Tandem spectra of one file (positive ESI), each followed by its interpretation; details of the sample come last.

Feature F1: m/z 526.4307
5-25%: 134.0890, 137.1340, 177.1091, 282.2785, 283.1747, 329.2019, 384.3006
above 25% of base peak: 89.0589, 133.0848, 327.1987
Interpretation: Tentative composition C27H60NO8+. This spectrum alone may not be enough to confirm it. Estimated probability 0.67. It comes off at 605 s.
Peaks: 282.2785 = C18H36NO+; 283.1747 = C12H27O7+
Candidates for C27H56O8 [M+NH4]+, with the chance of each: CCCCCCCCCCCCCOCCOCCOCCOCCOCCOCCOCCO 11%; CC(C)CCCCCCCCCCOCCOCCOCCOCCOCCOCCOCCO 9%; something else 80%

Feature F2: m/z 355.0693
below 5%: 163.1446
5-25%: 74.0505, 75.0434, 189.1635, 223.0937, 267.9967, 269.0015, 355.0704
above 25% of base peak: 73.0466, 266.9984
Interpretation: Reads as siloxane background ion. Estimated probability 0.95. It comes off at 511 s.

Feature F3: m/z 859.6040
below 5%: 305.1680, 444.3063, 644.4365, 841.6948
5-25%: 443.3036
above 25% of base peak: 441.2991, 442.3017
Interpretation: Tentatively Diisononyl phthalate, CC(C)CCCCCCOC(=O)c1ccccc1C(=O)OCCCCCCC(C)C or a related isomer (C26H42O4, [2M+Na]+). Another ion of the same compound would help confirm this. Estimated probability 0.57. It comes off at 580 s.

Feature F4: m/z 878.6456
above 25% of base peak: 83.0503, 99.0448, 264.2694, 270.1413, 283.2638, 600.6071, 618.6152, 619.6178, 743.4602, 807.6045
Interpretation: Small ions: 99.0448 C5H7O2+. It comes off at 476 s.

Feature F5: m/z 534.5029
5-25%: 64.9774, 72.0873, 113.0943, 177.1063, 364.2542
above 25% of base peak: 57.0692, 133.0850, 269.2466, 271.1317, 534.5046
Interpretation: Small ions: 57.0692 C4H9+. It comes off at 484 s.

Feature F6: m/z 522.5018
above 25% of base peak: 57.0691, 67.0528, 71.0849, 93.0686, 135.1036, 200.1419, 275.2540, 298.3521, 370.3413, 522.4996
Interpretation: Small ions: 71.0849 C5H11+, 57.0691 C4H9+. It comes off at 504 s.

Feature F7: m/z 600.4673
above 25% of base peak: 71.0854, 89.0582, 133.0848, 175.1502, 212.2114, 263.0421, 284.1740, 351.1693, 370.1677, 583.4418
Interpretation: The ion is C30H66NO10+. It comes off at 453 s.

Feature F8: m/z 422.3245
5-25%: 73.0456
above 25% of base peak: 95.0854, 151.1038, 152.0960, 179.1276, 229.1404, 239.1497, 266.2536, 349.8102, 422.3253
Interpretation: Small ions: 95.0854 C7H11+. It comes off at 464 s.

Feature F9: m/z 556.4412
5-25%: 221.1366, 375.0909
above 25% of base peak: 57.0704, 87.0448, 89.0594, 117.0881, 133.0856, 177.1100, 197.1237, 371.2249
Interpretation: C28H62NO9+; most likely C28H58O9 as [M+NH4]+. No structure assigned. It comes off at 468 s.

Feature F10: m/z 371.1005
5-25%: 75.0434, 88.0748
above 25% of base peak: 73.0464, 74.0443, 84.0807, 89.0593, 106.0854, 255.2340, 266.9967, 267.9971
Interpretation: Small ions: 106.0854 C4H12NO2+, 89.0593 C4H9O2+, 88.0748 C4H10NO+, 84.0807 C5H10N+, 75.0434 C3H7O2+. Often a marker: 89.0593 (polyethylene glycol unit), 84.0807 (lysine or pipecolate immonium); isomers are possible. It comes off at 468 s.

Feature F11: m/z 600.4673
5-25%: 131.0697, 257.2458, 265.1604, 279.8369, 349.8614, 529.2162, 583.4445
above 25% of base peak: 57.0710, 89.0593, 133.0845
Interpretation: Tentatively Polidocanol, CCCCCCCCCCCCOCCOCCOCCOCCOCCOCCOCCOCCOCCO or a related isomer (C30H62O10, [M+NH4]+). It comes off at 407 s.

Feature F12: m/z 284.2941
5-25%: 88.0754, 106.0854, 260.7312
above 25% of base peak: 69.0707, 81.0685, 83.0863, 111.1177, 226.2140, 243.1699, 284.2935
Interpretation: C18H38NO+; most likely C18H37NO as [M+H]+. No structure assigned. It comes off at 472 s.

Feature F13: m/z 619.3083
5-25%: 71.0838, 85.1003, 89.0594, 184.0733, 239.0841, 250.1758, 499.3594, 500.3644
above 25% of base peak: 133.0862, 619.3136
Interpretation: Small ions: 133.0862 C6H13O3+, 89.0594 C4H9O2+, 85.1003 C6H13+. Often a marker: 133.0862 (polyethylene glycol unit), 89.0594 (polyethylene glycol unit); isomers are possible. It comes off at 312 s.

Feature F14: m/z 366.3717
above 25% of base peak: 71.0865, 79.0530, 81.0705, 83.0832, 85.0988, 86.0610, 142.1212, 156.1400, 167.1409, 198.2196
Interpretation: Tentative composition C24H48NO+. It comes off at 588 s.

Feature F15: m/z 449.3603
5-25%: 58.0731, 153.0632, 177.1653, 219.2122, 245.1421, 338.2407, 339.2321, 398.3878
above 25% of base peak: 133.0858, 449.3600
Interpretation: The ion is C26H50NaO4+. Another ion of the same compound would help confirm this. It comes off at 611 s.

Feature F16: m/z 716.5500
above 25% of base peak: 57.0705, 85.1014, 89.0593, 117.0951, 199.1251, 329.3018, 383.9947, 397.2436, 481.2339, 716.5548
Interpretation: Tentative composition C36H78NO12+. A better scan would help confirm this. Much of the strong signal is not assigned to this ion. It comes off at 293 s.

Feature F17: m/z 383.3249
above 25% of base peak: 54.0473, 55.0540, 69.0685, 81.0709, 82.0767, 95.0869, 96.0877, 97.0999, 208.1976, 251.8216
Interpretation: Small ions: 55.0540 C4H7+. It comes off at 420 s.

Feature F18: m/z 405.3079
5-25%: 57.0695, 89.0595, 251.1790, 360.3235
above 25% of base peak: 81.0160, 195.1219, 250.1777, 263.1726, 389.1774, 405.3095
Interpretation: Small ions: 89.0595 C4H9O2+, 57.0695 C4H9+. Often a marker: 89.0595 (polyethylene glycol unit); isomers are possible. It comes off at 419 s.

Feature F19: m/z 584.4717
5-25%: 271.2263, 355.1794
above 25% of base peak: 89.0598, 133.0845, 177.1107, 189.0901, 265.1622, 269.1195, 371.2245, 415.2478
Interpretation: Tentative composition C30H66NO9+. It comes off at 356 s.

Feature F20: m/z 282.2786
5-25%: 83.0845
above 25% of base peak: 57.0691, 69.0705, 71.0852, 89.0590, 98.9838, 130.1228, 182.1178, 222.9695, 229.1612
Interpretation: C18H36NO+; most likely C18H35NO as [M+H]+. No structure assigned. Estimated probability 0.73. It comes off at 492 s.
Peaks: 57.0691 = C4H9+; 69.0705 = C5H9+; 71.0852 = C5H11+; 83.0845 = C6H11+; 130.1228 = C7H16NO+

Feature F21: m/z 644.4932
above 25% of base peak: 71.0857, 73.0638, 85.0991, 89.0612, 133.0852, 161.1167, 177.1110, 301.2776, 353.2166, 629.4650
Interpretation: The ion is C32H70NO11+. It comes off at 416 s.

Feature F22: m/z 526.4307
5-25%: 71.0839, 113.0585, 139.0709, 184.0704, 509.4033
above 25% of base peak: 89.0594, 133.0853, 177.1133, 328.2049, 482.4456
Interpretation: Tentative composition C27H60NO8+. Estimated probability 0.55. It comes off at 364 s.
Peaks: 509.4033 = C27H57O8+ (loss of NH3)

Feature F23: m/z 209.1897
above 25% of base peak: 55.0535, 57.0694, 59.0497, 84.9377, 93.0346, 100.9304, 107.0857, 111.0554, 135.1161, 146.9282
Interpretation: Small ions: 135.1161 C10H15+, 107.0857 C8H11+, 59.0497 C3H7O+, 57.0694 C4H9+, 55.0535 C4H7+. It comes off at 71 s.

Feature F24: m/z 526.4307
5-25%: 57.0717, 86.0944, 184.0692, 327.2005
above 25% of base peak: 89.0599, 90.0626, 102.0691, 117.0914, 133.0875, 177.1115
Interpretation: Tentative composition C27H60NO8+. This spectrum alone may not be enough to confirm it. Estimated probability 0.59. It comes off at 292 s.
Peaks: 117.0914 = C6H13O2+; 327.2005 = C14H31O8+

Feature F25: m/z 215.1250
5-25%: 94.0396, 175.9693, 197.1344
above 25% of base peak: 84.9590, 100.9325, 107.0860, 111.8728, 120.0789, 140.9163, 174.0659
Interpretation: Small ions: 94.0396 C4H4N3+. It comes off at 83 s.

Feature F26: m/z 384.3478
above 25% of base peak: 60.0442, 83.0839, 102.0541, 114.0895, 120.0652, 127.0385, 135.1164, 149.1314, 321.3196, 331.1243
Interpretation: Tentative composition C23H46NO3+. Much of the strong signal is not assigned to this ion. It comes off at 452 s.

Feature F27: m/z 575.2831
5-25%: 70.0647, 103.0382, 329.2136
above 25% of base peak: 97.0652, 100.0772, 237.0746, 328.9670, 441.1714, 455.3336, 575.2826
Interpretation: Small ions: 103.0382 C4H7O3+, 97.0652 C6H9O+, 70.0647 C4H8N+. Often a marker: 70.0647 (proline immonium); isomers are possible. It comes off at 417 s.

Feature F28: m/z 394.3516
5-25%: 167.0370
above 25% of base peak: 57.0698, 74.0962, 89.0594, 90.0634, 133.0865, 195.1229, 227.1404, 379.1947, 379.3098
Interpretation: Small ions: 133.0865 C6H13O3+, 89.0594 C4H9O2+, 74.0962 C4H12N+, 57.0698 C4H9+. Often a marker: 133.0865 (polyethylene glycol unit), 89.0594 (polyethylene glycol unit); isomers are possible. It comes off at 480 s.

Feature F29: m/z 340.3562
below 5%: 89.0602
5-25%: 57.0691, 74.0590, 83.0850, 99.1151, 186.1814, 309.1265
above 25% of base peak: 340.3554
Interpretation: C22H46NO+; most likely C22H45NO as [M+H]+. No structure assigned. A better scan would help confirm this. Estimated probability 0.83. It comes off at 586 s.
Peaks: 57.0691 = C4H9+; 74.0590 = C3H8NO+; 83.0850 = C6H11+; 340.3554 = precursor
Candidates for C22H45NO [M+H]+, with the chance of each: Docosanamide, CCCCCCCCCCCCCCCCCCCCCC(N)=O 37%; something else 63%

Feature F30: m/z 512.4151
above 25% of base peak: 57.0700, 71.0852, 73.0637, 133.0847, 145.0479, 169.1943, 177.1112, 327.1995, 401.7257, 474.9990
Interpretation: C26H58NO8+; most likely C26H54O8 as [M+NH4]+. No structure assigned. It comes off at 79 s.

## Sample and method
Organism or sample type: Tunicata
MS platform: 6545 Q-TOF LC/MS
Study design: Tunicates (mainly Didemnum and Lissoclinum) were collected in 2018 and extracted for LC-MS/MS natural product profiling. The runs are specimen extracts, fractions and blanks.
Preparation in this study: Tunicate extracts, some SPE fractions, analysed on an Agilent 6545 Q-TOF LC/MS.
Material: tunicate
Method: Agilent 6545 Q-TOF LC/MS
Data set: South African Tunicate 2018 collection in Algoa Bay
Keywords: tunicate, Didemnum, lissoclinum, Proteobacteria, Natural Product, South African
